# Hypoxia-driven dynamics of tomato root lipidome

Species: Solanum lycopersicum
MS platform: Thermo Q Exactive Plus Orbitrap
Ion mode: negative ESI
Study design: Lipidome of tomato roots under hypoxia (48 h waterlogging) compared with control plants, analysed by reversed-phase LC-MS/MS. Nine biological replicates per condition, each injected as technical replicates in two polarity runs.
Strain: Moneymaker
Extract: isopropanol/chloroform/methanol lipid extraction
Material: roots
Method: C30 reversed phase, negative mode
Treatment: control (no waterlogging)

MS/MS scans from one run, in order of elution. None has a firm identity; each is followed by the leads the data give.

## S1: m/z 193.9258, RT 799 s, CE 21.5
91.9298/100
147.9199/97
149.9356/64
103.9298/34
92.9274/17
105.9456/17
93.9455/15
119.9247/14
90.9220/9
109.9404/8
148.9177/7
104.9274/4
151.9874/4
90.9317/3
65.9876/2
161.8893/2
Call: Reads as inorganic or metal-containing ion. Estimated probability 0.80.

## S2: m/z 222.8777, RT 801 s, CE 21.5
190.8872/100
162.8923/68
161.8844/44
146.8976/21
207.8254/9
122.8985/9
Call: Reads as inorganic or metal-containing ion. Estimated probability 0.80.

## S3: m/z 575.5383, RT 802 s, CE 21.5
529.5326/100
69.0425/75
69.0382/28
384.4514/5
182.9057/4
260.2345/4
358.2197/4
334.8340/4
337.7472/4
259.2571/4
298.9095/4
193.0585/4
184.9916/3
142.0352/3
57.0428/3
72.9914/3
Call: Reads as inorganic or metal-containing ion. This scan alone may not settle the call. Estimated probability 0.78.

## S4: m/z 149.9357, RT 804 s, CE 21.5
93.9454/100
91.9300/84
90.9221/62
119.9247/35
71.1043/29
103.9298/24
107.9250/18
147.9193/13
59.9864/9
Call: Reads as inorganic or metal-containing ion. Estimated probability 0.80.

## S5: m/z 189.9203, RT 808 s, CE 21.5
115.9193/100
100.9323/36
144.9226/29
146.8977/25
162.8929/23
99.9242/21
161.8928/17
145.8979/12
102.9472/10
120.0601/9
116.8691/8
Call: Reads as inorganic or metal-containing ion. Estimated probability 0.80.

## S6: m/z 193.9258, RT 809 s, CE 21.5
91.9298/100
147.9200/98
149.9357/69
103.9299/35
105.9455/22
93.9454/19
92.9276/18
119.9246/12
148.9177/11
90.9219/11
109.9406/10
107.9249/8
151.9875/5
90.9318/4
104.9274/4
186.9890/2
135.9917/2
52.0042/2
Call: Reads as inorganic or metal-containing ion. Estimated probability 0.80.

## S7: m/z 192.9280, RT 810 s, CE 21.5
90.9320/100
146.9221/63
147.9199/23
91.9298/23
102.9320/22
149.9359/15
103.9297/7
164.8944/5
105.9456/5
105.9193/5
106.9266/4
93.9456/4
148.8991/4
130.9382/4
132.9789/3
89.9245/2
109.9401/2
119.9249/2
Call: Reads as inorganic or metal-containing ion. Estimated probability 0.80.

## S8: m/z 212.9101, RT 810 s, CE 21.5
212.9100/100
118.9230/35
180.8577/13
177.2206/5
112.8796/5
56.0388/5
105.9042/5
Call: Reads as inorganic or metal-containing ion. Estimated probability 0.65.
